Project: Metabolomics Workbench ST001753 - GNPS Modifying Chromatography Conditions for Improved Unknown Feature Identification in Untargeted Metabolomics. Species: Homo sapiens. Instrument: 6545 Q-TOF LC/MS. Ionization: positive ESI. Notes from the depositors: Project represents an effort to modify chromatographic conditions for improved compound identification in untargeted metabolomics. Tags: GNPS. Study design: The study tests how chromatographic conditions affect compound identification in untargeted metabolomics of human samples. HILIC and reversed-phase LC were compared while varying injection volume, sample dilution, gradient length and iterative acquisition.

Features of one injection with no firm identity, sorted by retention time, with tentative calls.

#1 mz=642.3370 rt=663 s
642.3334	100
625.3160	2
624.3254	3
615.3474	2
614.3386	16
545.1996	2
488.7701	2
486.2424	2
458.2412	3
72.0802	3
Losses from the precursor: H2O to 624.3254, CO to 614.3386. Low-mass fragments fit 72.0802 C4H10N+.

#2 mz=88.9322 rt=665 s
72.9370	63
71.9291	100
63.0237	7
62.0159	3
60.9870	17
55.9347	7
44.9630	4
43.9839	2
Reads as inorganic or metal-containing ion. Estimated probability 0.80.

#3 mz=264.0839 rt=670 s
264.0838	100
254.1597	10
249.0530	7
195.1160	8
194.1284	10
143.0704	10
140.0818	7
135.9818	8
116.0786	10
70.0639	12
Low-mass fragments fit 143.0704 C7H11O3+.

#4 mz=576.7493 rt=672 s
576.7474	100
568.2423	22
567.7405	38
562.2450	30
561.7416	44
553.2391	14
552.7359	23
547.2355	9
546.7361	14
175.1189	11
Losses from the precursor: CH2O to 546.7361.

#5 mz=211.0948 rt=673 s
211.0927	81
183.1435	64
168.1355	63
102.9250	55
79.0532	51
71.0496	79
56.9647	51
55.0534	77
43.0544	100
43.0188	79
Losses from the precursor: C5H8O4 to 79.0532. Low-mass fragments fit 71.0496 C4H7O+, 55.0534 C4H7+, 43.0544 C3H7+, 43.0188 C2H3O+.

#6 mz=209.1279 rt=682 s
209.1272	55	precursor
191.1172	16	C11H15N2O+
163.1224	21	C10H15N2+
153.1380	100	C9H17N2+
149.0698	22	C8H9N2O+
126.1252	23
125.0698	33	C6H9N2O+
124.1126	44	C8H14N+
111.0914	21	C6H11N2+
70.0647	21	C4H8N+
Tentative composition C11H17N2O2+. Estimated probability 0.79.

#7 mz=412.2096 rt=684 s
412.2085	47	precursor
394.1962	10	C17H33NO7P+
291.1002	2
229.1428	3
185.0755	2
184.0726	100	C5H15NO4P+
105.1106	3
104.1071	99	C5H14NO+
86.0968	8	C5H12N+
Tentatively the lipid LPC 9:1;O (C17H34NO8P, [M+H]+). Estimated probability 0.74.

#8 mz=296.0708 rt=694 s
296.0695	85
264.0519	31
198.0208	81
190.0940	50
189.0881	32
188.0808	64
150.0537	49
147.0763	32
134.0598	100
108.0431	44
[M+H]+ of C12H13N3O4S: Acetyl-sulfamethoxazole, CC(=O)Nc1ccc(S(=O)(=O)Nc2cc(C)on2)cc1.

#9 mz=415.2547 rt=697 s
177.1108	6	C8H17O4+ (*CCOCCOCCOCCO)
133.0855	49	C6H13O3+ (*CCOCCOCCO)
89.0598	100	C4H9O2+ (*CCOCCO)
87.0435	5	C4H7O2+
45.0340	71	C2H5O+
Likely Nonaethylene glycol, OCCOCCOCCOCCOCCOCCOCCOCCOCCO (C18H38O10, [M+H]+). Likely class: Organooxygen compounds. Estimated probability 0.72.
Possible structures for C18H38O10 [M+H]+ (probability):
Nonaethylene glycol, OCCOCCOCCOCCOCCOCCOCCOCCOCCO 0.72
not listed 0.28

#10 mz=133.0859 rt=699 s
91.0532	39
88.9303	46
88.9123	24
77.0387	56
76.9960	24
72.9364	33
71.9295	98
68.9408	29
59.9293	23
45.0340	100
Low-mass fragments fit 45.0340 C2H5O+.

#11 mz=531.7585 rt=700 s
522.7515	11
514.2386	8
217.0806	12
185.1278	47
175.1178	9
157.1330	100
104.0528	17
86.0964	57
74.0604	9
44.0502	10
Low-mass fragments fit 86.0964 C5H12N+, 74.0604 C3H8NO+, 44.0502 C2H6N+. Possible markers: 86.0964 (leucine or isoleucine immonium).

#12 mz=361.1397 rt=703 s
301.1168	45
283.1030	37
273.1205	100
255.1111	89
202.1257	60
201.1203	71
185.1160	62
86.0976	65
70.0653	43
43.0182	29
Losses from the precursor: C2H4O2 to 301.1168. Low-mass fragments fit 70.0653 C4H8N+, 43.0182 C2H3O+. Possible markers: 70.0653 (proline immonium).

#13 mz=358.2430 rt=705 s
341.2162	5	C15H33O8+
191.1263	3
177.1107	4	C8H17O4+
147.1014	35	C7H15O3+ (*CCOCCOCCOC)
133.0852	45	C6H13O3+
104.0781	4
103.0752	75	C5H11O2+ (*CCOCCOC)
89.0595	85	C4H9O2+
59.0493	100	C3H7O+
45.0338	43	C2H5O+
Likely COCCOCCOCCOCCOCCOCCOCCO (C15H32O8, [M+NH4]+). Likely class: Organooxygen compounds. Estimated probability 0.77.
Possible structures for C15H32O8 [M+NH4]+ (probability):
COCCOCCOCCOCCOCCOCCOCCO 0.77
not listed 0.23

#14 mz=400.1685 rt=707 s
400.1681	92	precursor
352.2008	67	C21H26N3O2+
313.0391	9
295.0867	12
269.0741	60	C15H13N2OS+
222.1095	18
221.1063	100	C15H13N2+
178.0633	9	C5H12N3O2S+
158.1180	10	C8H16NO2+
86.0964	26	C5H12N+
Likely Quetiapine Sulfoxide, [O-][S+]1c2ccccc2N=C(N2CCN(CCOCCO)CC2)c2ccccc21 (C21H25N3O3S, [M+H]+). Likely class: Benzothiazepines. Estimated probability 0.82.
Possible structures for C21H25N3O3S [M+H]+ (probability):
Quetiapine Sulfoxide, [O-][S+]1c2ccccc2N=C(N2CCN(CCOCCO)CC2)c2ccccc21 0.82
not listed 0.18

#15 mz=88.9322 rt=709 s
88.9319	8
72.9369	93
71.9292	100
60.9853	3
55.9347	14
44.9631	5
Reads as inorganic or metal-containing ion. Estimated probability 0.80.
